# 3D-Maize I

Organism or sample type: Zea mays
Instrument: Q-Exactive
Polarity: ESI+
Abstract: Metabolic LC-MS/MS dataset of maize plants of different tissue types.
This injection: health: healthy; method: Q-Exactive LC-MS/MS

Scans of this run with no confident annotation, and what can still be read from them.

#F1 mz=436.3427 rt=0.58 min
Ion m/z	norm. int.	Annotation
149.0234	100.0	C8H5O3+
150.0284	11.0
167.0362	17.5
Annotation: Ion C26H46NO4+, likely [M+NH4]+ of C26H42O4; structure open.
Ranked candidates for C26H42O4 [M+NH4]+: 0.10 Dinonyl phthalate, CCCCCCCCCOC(=O)c1ccccc1C(=O)OCCCCCCCCC; 0.03 dinonan-2-yl benzene-1,3-dicarboxylate, CCCCCCCC(C)OC(=O)c1cccc(C(=O)OC(C)CCCCCCC)c1; 0.03 Di(2,6-dimethyl-4-heptyl) phthalate, CC(C)CC(CC(C)C)OC(=O)c1ccccc1C(=O)OC(CC(C)C)CC(C)C; 0.84 none of these

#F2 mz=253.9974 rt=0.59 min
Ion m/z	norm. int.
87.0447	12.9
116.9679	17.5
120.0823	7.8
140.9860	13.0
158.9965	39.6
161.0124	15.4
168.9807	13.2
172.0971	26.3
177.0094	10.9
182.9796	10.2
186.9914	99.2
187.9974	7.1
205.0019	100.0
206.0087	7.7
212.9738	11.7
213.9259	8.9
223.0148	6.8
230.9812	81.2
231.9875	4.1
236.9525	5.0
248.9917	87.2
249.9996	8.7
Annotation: Reads as metal adduct ion.

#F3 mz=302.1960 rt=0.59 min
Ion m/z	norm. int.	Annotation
84.0822	11.3
85.0660	3.9
102.0928	21.3
113.9653	3.3
123.1183	12.2
131.9752	3.1
145.0495	14.7	C6H9O4+
162.0763	19.1	C6H12NO4+
190.9656	3.1
202.1072	70.3	C9H16NO4+
203.1144	9.4
302.1959	100.0	C15H28NO5+ precursor
Annotation: Ion C15H28NO5+, likely [M+H]+ of C15H27NO5; structure open. This scan alone may not settle the call.
Ranked candidates for C15H27NO5 [M+H]+: 0.42 CC1(C)CC(O)CC(C)(C)N1CCOC(=O)CCC(=O)O; 0.58 none of these

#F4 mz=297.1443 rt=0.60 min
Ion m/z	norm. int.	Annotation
121.0664	11.3
132.1021	100.0	C6H14NO2+
133.1069	4.6
136.0636	52.6	C7H8N2O+•
136.0756	16.7	C8H10NO+
165.0571	12.5	C12H7N+•
182.0830	6.9
251.1063	10.9
280.1219	4.4
297.1440	49.3	C14H21N2O5+ precursor
Annotation: Ion C14H21N2O5+, likely [M+H]+ of C14H20N2O5; structure open. This scan alone may not settle the call.
Ranked candidates for C14H20N2O5 [M+H]+: 0.29 NCCCC(NC(Cc1ccc(O)cc1)C(=O)O)C(=O)O; 0.71 none of these

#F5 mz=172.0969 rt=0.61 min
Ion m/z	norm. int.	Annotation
83.0497	7.1	C5H7O+
86.0615	4.4
87.0446	100.0	C4H7O2+
89.0724	10.2
90.9038	15.7
100.1126	13.7	C6H14N+
101.0601	9.9	C5H9O2+
111.0082	5.7
111.0444	19.7	C6H7O2+
125.9630	5.3
128.1436	8.1
128.9509	5.8
129.0549	14.5	C6H9O3+
130.9682	8.4
131.9300	12.5
139.0030	8.1
146.9615	5.4
148.9771	19.8
149.9405	51.7
155.0704	18.7	C8H11O3+
167.9512	5.6
172.0968	25.5	C8H14NO3+ precursor
Annotation: Composition C8H14NO3+; not identified further. This scan alone may not settle the call.

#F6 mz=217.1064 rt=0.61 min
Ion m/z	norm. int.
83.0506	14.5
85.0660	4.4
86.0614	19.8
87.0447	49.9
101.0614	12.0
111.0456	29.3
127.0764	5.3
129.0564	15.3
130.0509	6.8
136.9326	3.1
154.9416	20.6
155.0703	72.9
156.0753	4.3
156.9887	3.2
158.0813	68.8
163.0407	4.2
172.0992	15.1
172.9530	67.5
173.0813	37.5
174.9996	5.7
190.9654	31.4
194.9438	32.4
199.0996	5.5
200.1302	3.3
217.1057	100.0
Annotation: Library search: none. Formula: undetermined. Fragments with one fitting formula: 127.0764 C7H11O2+, 87.0447 C4H7O2+.

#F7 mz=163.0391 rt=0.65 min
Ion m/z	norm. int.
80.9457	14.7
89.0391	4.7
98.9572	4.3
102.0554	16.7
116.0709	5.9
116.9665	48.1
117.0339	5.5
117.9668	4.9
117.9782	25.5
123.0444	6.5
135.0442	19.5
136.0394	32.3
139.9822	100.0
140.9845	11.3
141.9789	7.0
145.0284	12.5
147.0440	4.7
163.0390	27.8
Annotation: Tentative composition C9H7O3+. Some main peaks are unassigned, so the spectrum may be mixed.

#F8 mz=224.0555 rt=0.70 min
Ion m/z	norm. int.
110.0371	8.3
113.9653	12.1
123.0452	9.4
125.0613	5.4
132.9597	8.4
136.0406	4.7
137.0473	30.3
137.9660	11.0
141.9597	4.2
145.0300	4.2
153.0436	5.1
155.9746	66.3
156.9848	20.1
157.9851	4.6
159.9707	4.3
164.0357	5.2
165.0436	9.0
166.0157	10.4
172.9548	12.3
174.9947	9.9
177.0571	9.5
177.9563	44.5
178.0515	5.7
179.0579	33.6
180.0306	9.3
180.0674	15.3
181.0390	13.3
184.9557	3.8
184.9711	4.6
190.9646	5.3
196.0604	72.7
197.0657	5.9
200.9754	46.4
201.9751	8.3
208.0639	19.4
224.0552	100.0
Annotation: Composition C10H10NO5+; not identified further. This scan alone may not settle the call.

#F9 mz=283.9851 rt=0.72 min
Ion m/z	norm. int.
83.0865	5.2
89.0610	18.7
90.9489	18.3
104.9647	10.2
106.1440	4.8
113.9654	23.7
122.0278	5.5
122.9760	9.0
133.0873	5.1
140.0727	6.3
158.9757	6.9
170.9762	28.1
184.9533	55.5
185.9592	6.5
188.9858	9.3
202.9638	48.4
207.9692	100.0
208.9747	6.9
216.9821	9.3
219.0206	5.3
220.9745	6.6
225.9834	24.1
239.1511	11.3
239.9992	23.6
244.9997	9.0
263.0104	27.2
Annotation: Reads as inorganic or metal-containing ion.

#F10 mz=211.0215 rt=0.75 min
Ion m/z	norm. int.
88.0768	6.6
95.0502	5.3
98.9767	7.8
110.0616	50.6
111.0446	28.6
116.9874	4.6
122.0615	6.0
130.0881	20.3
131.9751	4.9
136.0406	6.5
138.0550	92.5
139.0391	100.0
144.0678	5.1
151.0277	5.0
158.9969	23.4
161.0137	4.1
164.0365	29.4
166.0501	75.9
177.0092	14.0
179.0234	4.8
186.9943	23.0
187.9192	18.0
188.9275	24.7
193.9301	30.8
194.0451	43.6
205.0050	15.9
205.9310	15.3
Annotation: Composition C7H8NaO6+; not identified further. Another ion of the same compound would help confirm this. Some main peaks are unassigned, so the spectrum may be mixed.

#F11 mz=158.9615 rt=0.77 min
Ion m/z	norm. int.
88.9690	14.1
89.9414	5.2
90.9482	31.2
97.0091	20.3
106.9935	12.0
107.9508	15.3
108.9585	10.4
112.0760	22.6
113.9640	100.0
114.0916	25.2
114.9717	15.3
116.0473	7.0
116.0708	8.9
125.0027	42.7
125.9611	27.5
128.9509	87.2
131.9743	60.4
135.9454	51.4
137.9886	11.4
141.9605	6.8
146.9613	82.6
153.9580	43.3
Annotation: Reads as inorganic or metal-containing ion.

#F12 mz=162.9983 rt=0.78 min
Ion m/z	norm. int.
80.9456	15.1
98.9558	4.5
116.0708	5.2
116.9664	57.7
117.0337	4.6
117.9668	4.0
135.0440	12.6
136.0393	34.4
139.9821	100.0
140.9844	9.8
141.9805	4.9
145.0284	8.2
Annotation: Reads as inorganic or metal-containing ion.

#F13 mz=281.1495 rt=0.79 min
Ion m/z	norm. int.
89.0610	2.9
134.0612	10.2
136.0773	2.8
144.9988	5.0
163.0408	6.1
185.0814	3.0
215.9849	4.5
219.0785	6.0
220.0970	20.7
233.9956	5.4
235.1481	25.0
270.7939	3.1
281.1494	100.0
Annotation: Tentative composition C14H21N2O4+. This scan alone may not settle the call.

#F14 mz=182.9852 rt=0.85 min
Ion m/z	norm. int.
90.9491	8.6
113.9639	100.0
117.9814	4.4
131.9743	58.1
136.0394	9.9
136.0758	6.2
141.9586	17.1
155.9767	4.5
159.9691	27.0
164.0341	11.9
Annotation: Reads as inorganic or metal-containing ion.

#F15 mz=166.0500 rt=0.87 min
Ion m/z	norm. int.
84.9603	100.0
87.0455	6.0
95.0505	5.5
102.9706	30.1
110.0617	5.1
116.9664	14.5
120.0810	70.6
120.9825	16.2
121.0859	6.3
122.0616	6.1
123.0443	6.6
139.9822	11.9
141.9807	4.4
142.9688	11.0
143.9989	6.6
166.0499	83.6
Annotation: Composition C8H8NO3+; not identified further. This scan alone may not settle the call. Some main peaks are unassigned, so the spectrum may be mixed.

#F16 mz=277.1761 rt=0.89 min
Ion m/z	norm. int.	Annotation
87.0446	56.2	C4H7O2+
149.0257	7.5
158.0832	5.1
172.0969	100.0	C8H14NO3+
173.1029	10.5
Annotation: Tentative composition C12H25N2O5+.
